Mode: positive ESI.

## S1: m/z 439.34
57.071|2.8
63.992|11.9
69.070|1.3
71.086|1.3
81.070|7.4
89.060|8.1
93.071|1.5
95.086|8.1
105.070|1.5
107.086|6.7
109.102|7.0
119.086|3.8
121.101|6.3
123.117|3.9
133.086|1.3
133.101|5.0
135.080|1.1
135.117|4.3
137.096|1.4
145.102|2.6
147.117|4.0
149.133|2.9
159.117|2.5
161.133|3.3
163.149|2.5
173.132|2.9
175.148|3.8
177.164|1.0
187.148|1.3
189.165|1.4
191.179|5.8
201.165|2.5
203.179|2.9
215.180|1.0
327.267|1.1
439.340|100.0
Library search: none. No confident formula. Fragments with one fitting formula: 173.132 C13H17+, 163.149 C12H19+, 137.096 C9H13O+, 119.086 C9H11+, 109.102 C8H13+, 107.086 C8H11+, 105.070 C8H9+, 95.086 C7H11+, 93.071 C7H9+, 89.060 C4H9O2+, 81.070 C6H9+, 71.086 C5H11+, 69.070 C5H9+, 57.071 C4H9+. Possible markers: 89.060 (polyethylene glycol unit). It comes off at 8.4 min.

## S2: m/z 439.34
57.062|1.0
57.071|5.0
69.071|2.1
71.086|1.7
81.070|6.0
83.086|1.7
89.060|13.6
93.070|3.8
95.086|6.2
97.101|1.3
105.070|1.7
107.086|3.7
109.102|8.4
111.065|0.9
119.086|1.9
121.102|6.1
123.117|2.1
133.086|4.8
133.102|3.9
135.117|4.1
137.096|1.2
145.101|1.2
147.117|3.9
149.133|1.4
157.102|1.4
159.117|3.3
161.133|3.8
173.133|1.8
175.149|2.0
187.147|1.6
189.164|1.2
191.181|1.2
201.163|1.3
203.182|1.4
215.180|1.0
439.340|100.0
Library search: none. No confident formula. Fragments with one fitting formula: 173.133 C13H17+, 157.102 C12H13+, 137.096 C9H13O+, 119.086 C9H11+, 109.102 C8H13+, 107.086 C8H11+, 105.070 C8H9+, 97.101 C7H13+, 95.086 C7H11+, 93.070 C7H9+, 89.060 C4H9O2+, 83.086 C6H11+, 81.070 C6H9+, 71.086 C5H11+, 69.071 C5H9+, 57.071 C4H9+. Possible markers: 89.060 (polyethylene glycol unit). It comes off at 8.5 min.

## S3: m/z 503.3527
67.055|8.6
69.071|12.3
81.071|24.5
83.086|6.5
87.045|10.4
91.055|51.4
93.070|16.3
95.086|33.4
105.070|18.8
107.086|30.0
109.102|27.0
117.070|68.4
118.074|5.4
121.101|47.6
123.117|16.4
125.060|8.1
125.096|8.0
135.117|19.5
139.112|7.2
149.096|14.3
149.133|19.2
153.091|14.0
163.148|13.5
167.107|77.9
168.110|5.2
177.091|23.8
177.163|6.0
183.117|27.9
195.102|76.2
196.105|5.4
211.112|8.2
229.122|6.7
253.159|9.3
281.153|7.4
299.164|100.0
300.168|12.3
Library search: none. No confident formula. Fragments with one fitting formula: 163.148 C12H19+, 149.096 C10H13O+, 139.112 C9H15O+, 125.096 C8H13O+, 125.060 C7H9O2+, 117.070 C9H9+, 109.102 C8H13+, 107.086 C8H11+, 105.070 C8H9+, 95.086 C7H11+, 93.070 C7H9+, 91.055 C7H7+, 87.045 C4H7O2+, 83.086 C6H11+, 81.071 C6H9+. Possible markers: 91.055 (benzyl or tropylium). It comes off at 8.4 min.

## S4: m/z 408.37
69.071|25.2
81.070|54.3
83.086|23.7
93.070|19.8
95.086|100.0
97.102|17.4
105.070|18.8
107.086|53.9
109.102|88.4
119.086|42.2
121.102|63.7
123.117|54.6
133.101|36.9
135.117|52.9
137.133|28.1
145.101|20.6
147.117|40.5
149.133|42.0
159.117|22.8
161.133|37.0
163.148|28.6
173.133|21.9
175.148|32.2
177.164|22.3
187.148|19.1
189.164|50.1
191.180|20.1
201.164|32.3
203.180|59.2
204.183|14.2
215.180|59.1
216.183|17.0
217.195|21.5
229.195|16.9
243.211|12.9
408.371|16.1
Best ion formula, uncertain: C30H47+. The selected precursor is its M+1 isotope peak. It comes off at 8.5 min.

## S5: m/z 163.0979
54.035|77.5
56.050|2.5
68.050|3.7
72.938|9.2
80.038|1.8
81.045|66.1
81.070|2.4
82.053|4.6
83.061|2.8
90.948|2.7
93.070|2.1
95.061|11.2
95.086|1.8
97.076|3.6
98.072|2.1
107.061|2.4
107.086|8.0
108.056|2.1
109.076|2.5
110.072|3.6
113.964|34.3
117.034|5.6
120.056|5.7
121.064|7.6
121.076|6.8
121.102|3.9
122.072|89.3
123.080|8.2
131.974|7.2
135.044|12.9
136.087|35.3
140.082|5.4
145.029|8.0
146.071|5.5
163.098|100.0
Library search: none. No confident formula. Fragments with one fitting formula: 146.071 C8H8N3+, 136.087 C7H10N3+, 122.072 C6H8N3+, 121.076 C7H9N2+, 120.056 C6H6N3+, 107.086 C8H11+, 95.061 C5H7N2+, 81.045 C4H5N2+. It comes off at 8.2 min.

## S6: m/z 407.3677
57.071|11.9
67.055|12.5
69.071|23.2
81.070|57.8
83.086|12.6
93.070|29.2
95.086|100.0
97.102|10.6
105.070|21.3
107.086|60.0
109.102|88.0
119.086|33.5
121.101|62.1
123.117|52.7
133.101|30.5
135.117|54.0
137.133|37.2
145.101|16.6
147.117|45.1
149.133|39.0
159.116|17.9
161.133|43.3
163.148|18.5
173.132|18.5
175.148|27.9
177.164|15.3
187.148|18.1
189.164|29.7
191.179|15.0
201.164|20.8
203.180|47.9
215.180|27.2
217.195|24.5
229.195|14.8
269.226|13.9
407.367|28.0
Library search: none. No confident formula. Fragments with one fitting formula: 173.132 C13H17+, 163.148 C12H19+, 137.133 C10H17+, 119.086 C9H11+, 109.102 C8H13+, 107.086 C8H11+, 105.070 C8H9+, 97.102 C7H13+, 95.086 C7H11+, 93.070 C7H9+, 83.086 C6H11+, 81.070 C6H9+, 69.071 C5H9+, 67.055 C5H7+. It comes off at 8.4 min.

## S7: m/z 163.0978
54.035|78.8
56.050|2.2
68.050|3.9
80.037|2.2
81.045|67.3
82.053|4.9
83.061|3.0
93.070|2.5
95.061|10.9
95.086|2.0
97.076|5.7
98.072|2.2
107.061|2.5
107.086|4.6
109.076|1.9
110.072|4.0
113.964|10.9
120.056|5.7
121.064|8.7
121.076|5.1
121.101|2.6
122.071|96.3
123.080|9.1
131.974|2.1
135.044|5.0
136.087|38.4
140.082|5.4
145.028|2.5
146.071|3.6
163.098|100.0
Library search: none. No confident formula. Fragments with one fitting formula: 136.087 C7H10N3+, 122.071 C6H8N3+, 121.076 C7H9N2+, 120.056 C6H6N3+, 95.061 C5H7N2+, 81.045 C4H5N2+. It comes off at 8.4 min.

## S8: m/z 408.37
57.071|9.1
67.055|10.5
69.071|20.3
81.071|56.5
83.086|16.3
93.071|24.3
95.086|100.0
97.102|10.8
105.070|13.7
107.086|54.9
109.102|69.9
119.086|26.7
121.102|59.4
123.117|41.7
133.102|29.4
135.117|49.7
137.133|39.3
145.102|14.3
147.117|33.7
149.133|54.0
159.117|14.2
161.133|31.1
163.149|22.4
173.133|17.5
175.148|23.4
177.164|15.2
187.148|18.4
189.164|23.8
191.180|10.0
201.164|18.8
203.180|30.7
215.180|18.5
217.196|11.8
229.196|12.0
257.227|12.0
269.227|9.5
Best ion formula, uncertain: C30H47+. The selected precursor is its M+1 isotope peak. It comes off at 8.5 min.

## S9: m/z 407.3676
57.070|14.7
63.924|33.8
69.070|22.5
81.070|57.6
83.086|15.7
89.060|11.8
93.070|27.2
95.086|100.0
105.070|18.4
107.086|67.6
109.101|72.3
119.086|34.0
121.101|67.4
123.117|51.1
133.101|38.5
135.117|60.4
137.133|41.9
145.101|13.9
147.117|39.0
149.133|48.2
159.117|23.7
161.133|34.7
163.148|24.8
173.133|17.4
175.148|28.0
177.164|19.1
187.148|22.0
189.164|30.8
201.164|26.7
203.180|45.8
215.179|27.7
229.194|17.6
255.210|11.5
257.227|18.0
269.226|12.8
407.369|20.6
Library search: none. No confident formula. Fragments with one fitting formula: 173.133 C13H17+, 163.148 C12H19+, 137.133 C10H17+, 119.086 C9H11+, 109.101 C8H13+, 107.086 C8H11+, 105.070 C8H9+, 95.086 C7H11+, 93.070 C7H9+, 89.060 C4H9O2+, 83.086 C6H11+, 81.070 C6H9+, 69.070 C5H9+, 57.070 C4H9+. It comes off at 8.5 min.

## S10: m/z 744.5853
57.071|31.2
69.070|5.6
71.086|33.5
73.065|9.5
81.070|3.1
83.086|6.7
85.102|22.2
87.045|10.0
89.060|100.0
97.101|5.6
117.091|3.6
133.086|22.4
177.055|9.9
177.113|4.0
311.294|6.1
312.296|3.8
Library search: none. No confident formula. Fragments with one fitting formula: 97.101 C7H13+, 89.060 C4H9O2+, 87.045 C4H7O2+, 85.102 C6H13+, 83.086 C6H11+, 73.065 C4H9O+, 71.086 C5H11+, 69.070 C5H9+, 57.071 C4H9+. Possible markers: 89.060 (polyethylene glycol unit). It comes off at 8.2 min.

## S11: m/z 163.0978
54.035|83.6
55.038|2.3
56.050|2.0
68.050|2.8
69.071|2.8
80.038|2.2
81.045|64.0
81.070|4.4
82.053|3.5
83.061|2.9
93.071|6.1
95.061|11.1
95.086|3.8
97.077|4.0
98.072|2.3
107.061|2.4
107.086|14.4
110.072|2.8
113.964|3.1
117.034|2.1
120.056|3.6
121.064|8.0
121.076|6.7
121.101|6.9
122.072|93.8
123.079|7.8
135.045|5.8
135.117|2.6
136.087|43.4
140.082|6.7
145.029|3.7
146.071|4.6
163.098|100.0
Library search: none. No confident formula. Fragments with one fitting formula: 136.087 C7H10N3+, 122.072 C6H8N3+, 121.076 C7H9N2+, 107.086 C8H11+, 95.061 C5H7N2+, 93.071 C7H9+, 81.045 C4H5N2+. It comes off at 8.5 min.

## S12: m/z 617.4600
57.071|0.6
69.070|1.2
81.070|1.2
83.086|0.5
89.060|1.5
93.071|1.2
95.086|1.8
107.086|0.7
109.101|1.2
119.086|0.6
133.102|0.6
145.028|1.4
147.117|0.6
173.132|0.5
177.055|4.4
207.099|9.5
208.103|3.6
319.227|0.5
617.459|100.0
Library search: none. No confident formula. Fragments with one fitting formula: 173.132 C13H17+, 119.086 C9H11+, 109.101 C8H13+, 107.086 C8H11+, 95.086 C7H11+, 93.071 C7H9+, 89.060 C4H9O2+, 83.086 C6H11+, 81.070 C6H9+, 69.070 C5H9+. Possible markers: 89.060 (polyethylene glycol unit). It comes off at 8.5 min.

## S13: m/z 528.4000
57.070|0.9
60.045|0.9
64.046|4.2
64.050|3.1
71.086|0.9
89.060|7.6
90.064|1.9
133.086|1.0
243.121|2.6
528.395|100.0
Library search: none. No confident formula. Fragments with one fitting formula: 89.060 C4H9O2+, 71.086 C5H11+, 60.045 C2H6NO+, 57.070 C4H9+. Possible markers: 89.060 (polyethylene glycol unit). It comes off at 8.5 min.

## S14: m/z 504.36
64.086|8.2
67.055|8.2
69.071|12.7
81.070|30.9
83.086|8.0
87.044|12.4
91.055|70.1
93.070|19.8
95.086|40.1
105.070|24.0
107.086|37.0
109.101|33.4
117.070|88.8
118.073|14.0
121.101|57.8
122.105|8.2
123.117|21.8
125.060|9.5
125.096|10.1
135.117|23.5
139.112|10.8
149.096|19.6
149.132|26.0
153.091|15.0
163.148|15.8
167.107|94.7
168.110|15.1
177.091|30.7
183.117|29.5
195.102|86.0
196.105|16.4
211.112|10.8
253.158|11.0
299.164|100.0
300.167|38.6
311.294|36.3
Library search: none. No confident formula. Fragments with one fitting formula: 163.148 C12H19+, 149.096 C10H13O+, 139.112 C9H15O+, 125.096 C8H13O+, 125.060 C7H9O2+, 117.070 C9H9+, 109.101 C8H13+, 107.086 C8H11+, 105.070 C8H9+, 95.086 C7H11+, 93.070 C7H9+, 91.055 C7H7+, 87.044 C4H7O2+, 83.086 C6H11+, 81.070 C6H9+, 69.071 C5H9+, 67.055 C5H7+. Possible markers: 91.055 (benzyl or tropylium). It comes off at 8.4 min.

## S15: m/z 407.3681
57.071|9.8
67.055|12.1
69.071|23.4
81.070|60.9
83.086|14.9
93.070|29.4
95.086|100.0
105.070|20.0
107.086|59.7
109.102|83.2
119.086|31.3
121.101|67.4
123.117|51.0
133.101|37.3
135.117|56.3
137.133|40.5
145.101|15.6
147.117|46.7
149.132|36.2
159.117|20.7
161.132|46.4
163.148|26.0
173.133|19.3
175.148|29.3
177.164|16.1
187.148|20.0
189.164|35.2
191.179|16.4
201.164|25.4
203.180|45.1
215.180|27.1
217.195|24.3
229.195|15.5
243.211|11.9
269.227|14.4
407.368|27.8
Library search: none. No confident formula. Fragments with one fitting formula: 173.133 C13H17+, 163.148 C12H19+, 137.133 C10H17+, 119.086 C9H11+, 109.102 C8H13+, 107.086 C8H11+, 105.070 C8H9+, 95.086 C7H11+, 93.070 C7H9+, 83.086 C6H11+, 81.070 C6H9+, 69.071 C5H9+, 67.055 C5H7+, 57.071 C4H9+. It comes off at 8.4 min.

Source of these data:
Species: Euphorbiaceae
Acquired on: Q-Exactive Plus
Study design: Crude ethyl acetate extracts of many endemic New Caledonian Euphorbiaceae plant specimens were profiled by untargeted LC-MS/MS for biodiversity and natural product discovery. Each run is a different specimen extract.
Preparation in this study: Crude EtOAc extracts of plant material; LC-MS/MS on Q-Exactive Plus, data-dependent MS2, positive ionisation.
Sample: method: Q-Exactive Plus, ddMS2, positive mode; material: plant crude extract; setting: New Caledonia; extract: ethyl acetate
Data set: New Caledonian Euphorbiaceae part2
Repository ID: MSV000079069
